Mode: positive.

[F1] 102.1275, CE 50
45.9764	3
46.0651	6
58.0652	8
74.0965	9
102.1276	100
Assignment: Likely Triethylamine, CCN(CC)CC (C6H15N, [M+H]+). Likely class: Organonitrogen compounds. Eluted at 17.4 min.
Peak assignments: m/z 46.0651 C2H8N+ (C4H8 lost); m/z 58.0652 C3H8N+ (C3H8 lost); m/z 74.0965 C4H12N+ (C2H4 lost); m/z 102.1276 precursor
Candidates for C6H15N [M+H]+, with the chance of each: Triethylamine, CCN(CC)CC: 0.71; something else: 0.29

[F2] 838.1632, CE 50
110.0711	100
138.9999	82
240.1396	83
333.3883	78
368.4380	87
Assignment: Tentative composition C25H43N7O17P3S+. This scan alone may not settle the call. The spectrum may be mixed. Eluted at 17.4 min.

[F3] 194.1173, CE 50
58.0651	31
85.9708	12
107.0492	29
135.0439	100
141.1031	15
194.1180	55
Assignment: Precursor loses C3H9N to 135.0439. Small ions: 107.0492 C7H7O+, 58.0651 C3H8N+. No formula scored well. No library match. Eluted at 17.4 min.

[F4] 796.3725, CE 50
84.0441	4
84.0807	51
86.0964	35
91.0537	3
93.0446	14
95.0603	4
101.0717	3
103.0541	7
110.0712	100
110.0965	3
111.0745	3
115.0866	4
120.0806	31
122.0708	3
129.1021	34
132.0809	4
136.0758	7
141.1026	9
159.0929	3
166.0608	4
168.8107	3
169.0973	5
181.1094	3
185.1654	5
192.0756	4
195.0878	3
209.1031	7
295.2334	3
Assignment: Small ions: 169.0973 C8H13N2O2+, 136.0758 C8H10NO+, 129.1021 C6H13N2O+, 120.0806 C8H10N+, 110.0712 C5H8N3+, 103.0541 C8H7+, 93.0446 C5H5N2+, 86.0964 C5H12N+, 84.0807 C5H10N+. No formula scored well. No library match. The spectrum may be mixed. Eluted at 17.4 min.

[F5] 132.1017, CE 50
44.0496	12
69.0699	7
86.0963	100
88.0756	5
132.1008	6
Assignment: [M+H]+ of C6H13NO2; probably Leucine, CC(C)CC(N)C(=O)O or a near isomer. Likely class: Carboxylic acids and derivatives. Eluted at 17.4 min.
Peak assignments: m/z 44.0496 C2H6N+ (C4H8O2 lost); m/z 69.0699 C5H9+ (CH5NO2 lost); m/z 86.0963 C5H12N+ (CH2O2 lost); m/z 88.0756 C4H10NO+ (C2H4O lost); m/z 132.1008 precursor
Candidates for C6H13NO2 [M+H]+, with the chance of each: Leucine, CC(C)CC(N)C(=O)O: 0.82; something else: 0.18

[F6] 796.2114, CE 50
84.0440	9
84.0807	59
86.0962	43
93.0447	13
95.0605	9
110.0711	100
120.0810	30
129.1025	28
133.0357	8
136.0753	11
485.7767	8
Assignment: Small ions: 136.0753 C8H10NO+, 129.1025 C6H13N2O+, 120.0810 C8H10N+, 110.0711 C5H8N3+, 95.0605 C5H7N2+, 93.0447 C5H5N2+, 86.0962 C5H12N+, 84.0807 C5H10N+, 84.0440 C4H6NO+. No formula scored well. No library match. The spectrum may be mixed. Eluted at 17.4 min.

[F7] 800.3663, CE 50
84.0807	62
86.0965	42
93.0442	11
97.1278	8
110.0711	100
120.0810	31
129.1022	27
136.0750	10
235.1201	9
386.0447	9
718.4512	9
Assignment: Small ions: 129.1022 C6H13N2O+, 120.0810 C8H10N+, 110.0711 C5H8N3+, 93.0442 C5H5N2+, 86.0965 C5H12N+, 84.0807 C5H10N+. No formula scored well. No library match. The spectrum may be mixed. Eluted at 17.4 min.

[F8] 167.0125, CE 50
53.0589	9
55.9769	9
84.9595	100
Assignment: Likely inorganic or metal-containing ion. This scan alone may not settle the call. Eluted at 17.4 min.

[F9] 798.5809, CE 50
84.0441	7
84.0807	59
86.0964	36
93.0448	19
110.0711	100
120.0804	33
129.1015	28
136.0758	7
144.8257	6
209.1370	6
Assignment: Small ions: 136.0758 C8H10NO+, 120.0804 C8H10N+, 110.0711 C5H8N3+, 93.0448 C5H5N2+, 86.0964 C5H12N+, 84.0807 C5H10N+, 84.0441 C4H6NO+. No formula scored well. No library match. Eluted at 17.4 min.

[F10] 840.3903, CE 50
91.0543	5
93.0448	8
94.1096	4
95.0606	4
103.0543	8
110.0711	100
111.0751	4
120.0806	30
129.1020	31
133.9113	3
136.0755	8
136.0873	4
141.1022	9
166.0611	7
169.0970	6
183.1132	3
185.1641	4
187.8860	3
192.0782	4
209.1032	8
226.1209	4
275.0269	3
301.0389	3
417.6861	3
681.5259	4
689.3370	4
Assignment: Small ions: 169.0970 C8H13N2O2+, 141.1022 C7H13N2O+, 136.0755 C8H10NO+, 129.1020 C6H13N2O+, 120.0806 C8H10N+, 110.0711 C5H8N3+, 103.0543 C8H7+, 93.0448 C5H5N2+, 91.0543 C7H7+. No formula scored well. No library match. The spectrum may be mixed. Eluted at 17.5 min.

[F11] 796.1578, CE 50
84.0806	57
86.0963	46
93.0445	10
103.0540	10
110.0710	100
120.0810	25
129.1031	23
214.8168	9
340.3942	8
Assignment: Small ions: 120.0810 C8H10N+, 110.0710 C5H8N3+, 103.0540 C8H7+, 93.0445 C5H5N2+, 86.0963 C5H12N+, 84.0806 C5H10N+. No formula scored well. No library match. The spectrum may be mixed. Eluted at 17.5 min.

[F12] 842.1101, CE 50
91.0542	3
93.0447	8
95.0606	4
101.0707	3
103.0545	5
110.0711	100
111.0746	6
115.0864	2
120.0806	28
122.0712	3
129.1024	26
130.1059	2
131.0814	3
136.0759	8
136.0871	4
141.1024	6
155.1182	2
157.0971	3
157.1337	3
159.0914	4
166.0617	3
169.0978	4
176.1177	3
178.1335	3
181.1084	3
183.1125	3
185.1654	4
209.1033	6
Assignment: Small ions: 141.1024 C7H13N2O+, 136.0759 C8H10NO+, 129.1024 C6H13N2O+, 120.0806 C8H10N+, 110.0711 C5H8N3+, 93.0447 C5H5N2+. No formula scored well. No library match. The spectrum may be mixed. Eluted at 17.5 min.

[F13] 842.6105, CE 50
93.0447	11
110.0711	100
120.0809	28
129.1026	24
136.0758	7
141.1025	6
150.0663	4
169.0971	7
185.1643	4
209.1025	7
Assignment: Small ions: 169.0971 C8H13N2O2+, 141.1025 C7H13N2O+, 136.0758 C8H10NO+, 129.1026 C6H13N2O+, 120.0809 C8H10N+, 110.0711 C5H8N3+, 93.0447 C5H5N2+. No formula scored well. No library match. The spectrum may be mixed. Eluted at 17.5 min.

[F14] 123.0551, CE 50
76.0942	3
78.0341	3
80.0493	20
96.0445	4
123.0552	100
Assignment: Likely Nicotinamide, NC(=O)c1cccnc1 (C6H6N2O, [M+H]+). Likely class: Pyridines and derivatives. Eluted at 17.5 min.
Peak assignments: m/z 78.0341 C5H4N+ (CH3NO lost); m/z 80.0493 C5H6N+ (HNCO lost); m/z 96.0445 C5H6NO+ (HCN lost); m/z 123.0552 precursor
Candidates for C6H6N2O [M+H]+, with the chance of each: Nicotinamide, NC(=O)c1cccnc1: 0.70; something else: 0.30

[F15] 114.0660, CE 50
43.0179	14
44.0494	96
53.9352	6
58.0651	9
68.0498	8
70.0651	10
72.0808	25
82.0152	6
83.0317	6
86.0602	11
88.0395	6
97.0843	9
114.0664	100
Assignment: Likely Creatinine, CN1CC(=O)NC1=N (C4H7N3O, [M+H]+). Likely class: Carboxylic acids and derivatives. Eluted at 17.5 min.
Peak assignments: m/z 43.0179 C2H3O+ (C2H5N3 lost); m/z 44.0494 C2H6N+ (C2H2N2O lost); m/z 58.0651 C3H8N+ (CN2O lost); m/z 114.0664 precursor
Candidates for C4H7N3O [M+H]+, with the chance of each: Creatinine, CN1CC(=O)NC1=N: 0.85; something else: 0.15

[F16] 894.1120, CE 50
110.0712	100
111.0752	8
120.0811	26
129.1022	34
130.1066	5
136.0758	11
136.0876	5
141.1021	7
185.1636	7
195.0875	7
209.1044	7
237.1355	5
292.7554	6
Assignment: Small ions: 141.1021 C7H13N2O+, 136.0758 C8H10NO+, 129.1022 C6H13N2O+, 120.0811 C8H10N+, 110.0712 C5H8N3+. No formula scored well. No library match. The spectrum may be mixed. Eluted at 17.5 min.

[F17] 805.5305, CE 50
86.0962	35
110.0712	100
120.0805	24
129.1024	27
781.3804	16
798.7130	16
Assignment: Small ions: 129.1024 C6H13N2O+, 120.0805 C8H10N+, 110.0712 C5H8N3+, 86.0962 C5H12N+. No formula scored well. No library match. The spectrum may be mixed. Eluted at 17.5 min.

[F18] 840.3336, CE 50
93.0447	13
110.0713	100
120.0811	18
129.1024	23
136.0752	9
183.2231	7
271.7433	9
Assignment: Small ions: 136.0752 C8H10NO+, 129.1024 C6H13N2O+, 120.0811 C8H10N+, 110.0713 C5H8N3+, 93.0447 C5H5N2+. No formula scored well. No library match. The spectrum may be mixed. Eluted at 17.5 min.

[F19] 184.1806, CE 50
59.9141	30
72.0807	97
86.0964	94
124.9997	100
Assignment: Tentative composition C10H22N3+. Eluted at 17.5 min.
Peak assignments: m/z 72.0807 C4H10N+ (C6H12N2 lost); m/z 86.0964 C5H12N+ (C5H10N2 lost)

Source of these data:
Sample origin: Plasmodium falciparum in human red blood cells
MS platform: Thermo Orbitrap Exploris 240
Sample metadata: material: red blood cells; strain: PfD7-GFP; dose: 41 µM; time: 12 h; health: infected; chromatography: HILIC; Atlantis Premier BEH Z-HILIC (100 x 2.1mm, 1.7um)
Data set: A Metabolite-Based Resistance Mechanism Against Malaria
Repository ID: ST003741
